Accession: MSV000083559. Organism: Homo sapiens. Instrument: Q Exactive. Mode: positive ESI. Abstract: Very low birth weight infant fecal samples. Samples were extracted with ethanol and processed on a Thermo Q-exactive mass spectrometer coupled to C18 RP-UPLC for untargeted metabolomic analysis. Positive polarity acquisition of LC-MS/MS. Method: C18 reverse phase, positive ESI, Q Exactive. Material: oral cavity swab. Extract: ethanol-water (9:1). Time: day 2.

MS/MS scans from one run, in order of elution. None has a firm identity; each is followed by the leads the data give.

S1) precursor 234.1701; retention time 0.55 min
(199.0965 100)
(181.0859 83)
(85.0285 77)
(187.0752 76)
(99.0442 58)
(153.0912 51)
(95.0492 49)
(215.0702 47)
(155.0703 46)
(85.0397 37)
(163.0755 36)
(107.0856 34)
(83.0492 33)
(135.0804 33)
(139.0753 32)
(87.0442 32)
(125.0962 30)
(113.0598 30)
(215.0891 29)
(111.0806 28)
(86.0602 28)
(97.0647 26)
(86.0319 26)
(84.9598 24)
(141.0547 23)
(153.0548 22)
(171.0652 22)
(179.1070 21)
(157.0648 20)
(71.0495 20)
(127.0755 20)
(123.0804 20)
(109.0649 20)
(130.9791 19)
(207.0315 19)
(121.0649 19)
Ion formula probably C11H24NO4+.
Peaks: 153.0912: C9H13O2+ | 139.0753: C8H11O2+ | 127.0755: C7H11O2+ | 121.0649: C8H9O+ | 113.0598: C6H9O2+ | 111.0806: C7H11O+ | 109.0649: C7H9O+ | 107.0856: C8H11+ | 99.0442: C5H7O2+ | 97.0647: C6H9O+ | 95.0492: C6H7O+ | 87.0442: C4H7O2+ | 85.0285: C4H5O2+ | 83.0492: C5H7O+ | 71.0495: C4H7O+

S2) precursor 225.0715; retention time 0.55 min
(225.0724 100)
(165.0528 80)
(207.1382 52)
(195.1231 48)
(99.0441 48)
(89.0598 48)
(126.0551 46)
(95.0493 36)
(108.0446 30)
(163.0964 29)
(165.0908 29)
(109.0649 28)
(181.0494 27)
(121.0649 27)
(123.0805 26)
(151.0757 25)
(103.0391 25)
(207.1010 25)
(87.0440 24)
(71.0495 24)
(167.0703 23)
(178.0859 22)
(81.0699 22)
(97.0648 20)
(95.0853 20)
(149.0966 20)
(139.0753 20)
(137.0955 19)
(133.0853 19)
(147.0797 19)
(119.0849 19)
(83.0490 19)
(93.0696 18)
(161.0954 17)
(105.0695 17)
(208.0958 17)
Ion formula probably C9H14NaO5+. A better scan would help confirm this.
Peaks: 225.0724: C9H14NaO5+ (precursor) | 167.0703: C9H11O3+ | 165.0528: C7H10NaO3+ | 151.0757: C9H11O2+ | 139.0753: C8H11O2+ | 133.0853: C6H13O3+ | 121.0649: C8H9O+ | 109.0649: C7H9O+ | 105.0695: C8H9+ | 103.0391: C4H7O3+ | 99.0441: C5H7O2+ | 97.0648: C6H9O+ | 95.0853: C7H11+ | 95.0493: C6H7O+ | 93.0696: C7H9+ | 89.0598: C4H9O2+ | 87.0440: C4H7O2+ | 83.0490: C5H7O+ | 81.0699: C6H9+ | 71.0495: C4H7O+

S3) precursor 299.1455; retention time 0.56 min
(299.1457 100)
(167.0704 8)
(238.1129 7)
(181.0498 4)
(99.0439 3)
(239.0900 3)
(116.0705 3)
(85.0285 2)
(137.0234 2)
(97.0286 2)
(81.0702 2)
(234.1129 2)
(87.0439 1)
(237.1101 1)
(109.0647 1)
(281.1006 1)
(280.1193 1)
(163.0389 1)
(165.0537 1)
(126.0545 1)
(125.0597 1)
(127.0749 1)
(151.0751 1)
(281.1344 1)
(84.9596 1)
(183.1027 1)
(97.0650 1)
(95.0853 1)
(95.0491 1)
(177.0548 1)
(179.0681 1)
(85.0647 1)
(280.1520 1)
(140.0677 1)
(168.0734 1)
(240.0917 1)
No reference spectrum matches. No formula scored well. Mass differences fit H2O to 281.1344. Low-mass fragments fit 116.0705 C5H10NO2+, 95.0853 C7H11+, 87.0439 C4H7O2+, 85.0285 C4H5O2+, 81.0702 C6H9+.

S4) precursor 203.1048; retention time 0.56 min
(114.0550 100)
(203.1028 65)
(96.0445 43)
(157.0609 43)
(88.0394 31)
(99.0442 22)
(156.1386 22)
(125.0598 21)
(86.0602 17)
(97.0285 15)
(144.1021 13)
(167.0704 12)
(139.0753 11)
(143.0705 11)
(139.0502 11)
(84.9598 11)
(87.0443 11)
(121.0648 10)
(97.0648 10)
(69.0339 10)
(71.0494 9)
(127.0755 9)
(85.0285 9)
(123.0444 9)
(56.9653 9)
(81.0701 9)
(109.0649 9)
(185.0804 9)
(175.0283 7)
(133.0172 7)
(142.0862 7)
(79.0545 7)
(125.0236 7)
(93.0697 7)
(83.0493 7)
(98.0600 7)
Ion formula probably C8H15N2O4+.
Peaks: 203.1028: C8H15N2O4+ (precursor) | 157.0609: C6H9N2O3+ | 144.1021: C7H14NO2+ | 143.0705: C7H11O3+ | 142.0862: C7H12NO2+ | 139.0502: C6H7N2O2+ | 127.0755: C7H11O2+ | 125.0598: C7H9O2+ | 125.0236: C6H5O3+ | 123.0444: C7H7O2+ | 114.0550: C5H8NO2+ | 109.0649: C7H9O+ | 99.0442: C5H7O2+ | 98.0600: C5H8NO+ | 97.0648: C6H9O+ | 97.0285: C5H5O2+ | 96.0445: C5H6NO+ | 93.0697: C7H9+ | 88.0394: C3H6NO2+ | 87.0443: C4H7O2+ | 86.0602: C4H8NO+ | 85.0285: C4H5O2+ | 83.0493: C5H7O+ | 81.0701: C6H9+ | 79.0545: C6H7+ | 71.0494: C4H7O+ | 69.0339: C4H5O+

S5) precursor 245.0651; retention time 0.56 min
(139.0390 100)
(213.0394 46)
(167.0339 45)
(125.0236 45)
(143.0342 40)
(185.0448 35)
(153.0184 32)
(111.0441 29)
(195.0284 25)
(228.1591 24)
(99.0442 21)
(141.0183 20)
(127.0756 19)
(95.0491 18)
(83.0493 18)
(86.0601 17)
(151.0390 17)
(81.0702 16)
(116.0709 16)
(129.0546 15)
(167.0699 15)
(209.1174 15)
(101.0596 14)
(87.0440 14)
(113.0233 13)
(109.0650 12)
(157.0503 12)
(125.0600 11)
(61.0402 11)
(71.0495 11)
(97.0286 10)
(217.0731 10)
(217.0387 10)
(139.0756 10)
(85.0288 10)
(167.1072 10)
Ion formula probably C10H13O7+.
Peaks: 213.0394: C9H9O6+ | 195.0284: C9H7O5+ | 185.0448: C8H9O5+ | 167.0699: C9H11O3+ | 167.0339: C8H7O4+ | 157.0503: C7H9O4+ | 153.0184: C7H5O4+ | 151.0390: C8H7O3+ | 143.0342: C6H7O4+ | 141.0183: C6H5O4+ | 139.0756: C8H11O2+ | 139.0390: C7H7O3+ | 129.0546: C6H9O3+ | 127.0756: C7H11O2+ | 125.0600: C7H9O2+ | 125.0236: C6H5O3+ | 113.0233: C5H5O3+ | 111.0441: C6H7O2+ | 109.0650: C7H9O+ | 101.0596: C5H9O2+ | 99.0442: C5H7O2+ | 97.0286: C5H5O2+ | 95.0491: C6H7O+ | 87.0440: C4H7O2+ | 85.0288: C4H5O2+ | 83.0493: C5H7O+ | 81.0702: C6H9+ | 71.0495: C4H7O+

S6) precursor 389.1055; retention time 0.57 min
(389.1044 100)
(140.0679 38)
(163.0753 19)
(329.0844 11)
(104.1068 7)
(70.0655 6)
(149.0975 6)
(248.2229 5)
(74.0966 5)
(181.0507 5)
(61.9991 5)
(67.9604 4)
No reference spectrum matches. No formula scored well. Mass differences fit C2H4O2 to 329.0844. Low-mass fragments fit 104.1068 C5H14NO+, 74.0966 C4H12N+, 70.0655 C4H8N+. Often a marker: 104.1068 (choline), 70.0655 (proline immonium); isomers are possible.

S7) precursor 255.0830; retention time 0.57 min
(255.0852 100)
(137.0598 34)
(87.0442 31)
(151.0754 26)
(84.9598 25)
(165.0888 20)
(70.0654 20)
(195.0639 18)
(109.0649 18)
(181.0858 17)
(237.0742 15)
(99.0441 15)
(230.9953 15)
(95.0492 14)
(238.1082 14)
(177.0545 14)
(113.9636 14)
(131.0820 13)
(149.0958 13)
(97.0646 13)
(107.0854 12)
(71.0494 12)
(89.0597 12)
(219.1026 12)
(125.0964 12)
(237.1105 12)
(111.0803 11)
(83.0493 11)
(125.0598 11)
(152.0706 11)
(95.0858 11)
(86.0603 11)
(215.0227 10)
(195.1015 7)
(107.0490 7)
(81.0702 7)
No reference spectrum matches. No formula scored well. Low-mass fragments fit 95.0858 C7H11+, 89.0597 C4H9O2+, 87.0442 C4H7O2+, 81.0702 C6H9+. Often a marker: 89.0597 (polyethylene glycol unit); isomers are possible.

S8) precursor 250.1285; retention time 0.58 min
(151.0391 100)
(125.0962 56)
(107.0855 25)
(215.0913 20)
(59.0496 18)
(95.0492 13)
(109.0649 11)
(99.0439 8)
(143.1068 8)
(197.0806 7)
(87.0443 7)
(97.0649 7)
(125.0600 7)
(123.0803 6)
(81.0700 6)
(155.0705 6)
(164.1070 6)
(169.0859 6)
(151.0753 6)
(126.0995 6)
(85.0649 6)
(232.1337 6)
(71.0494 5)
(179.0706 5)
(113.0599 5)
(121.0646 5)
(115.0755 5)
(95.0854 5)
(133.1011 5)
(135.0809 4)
Ion formula probably C10H20NO6+. A better scan would help confirm this.
Peaks: 215.0913: C10H15O5+ | 197.0806: C10H13O4+ | 179.0706: C10H11O3+ | 169.0859: C9H13O3+ | 155.0705: C8H11O3+ | 151.0753: C9H11O2+ | 151.0391: C8H7O3+ | 143.1068: C8H15O2+ | 125.0600: C7H9O2+ | 121.0646: C8H9O+ | 115.0755: C6H11O2+ | 113.0599: C6H9O2+ | 109.0649: C7H9O+ | 107.0855: C8H11+ | 99.0439: C5H7O2+ | 97.0649: C6H9O+ | 95.0854: C7H11+ | 95.0492: C6H7O+ | 87.0443: C4H7O2+ | 85.0649: C5H9O+ | 81.0700: C6H9+ | 71.0494: C4H7O+ | 59.0496: C3H7O+
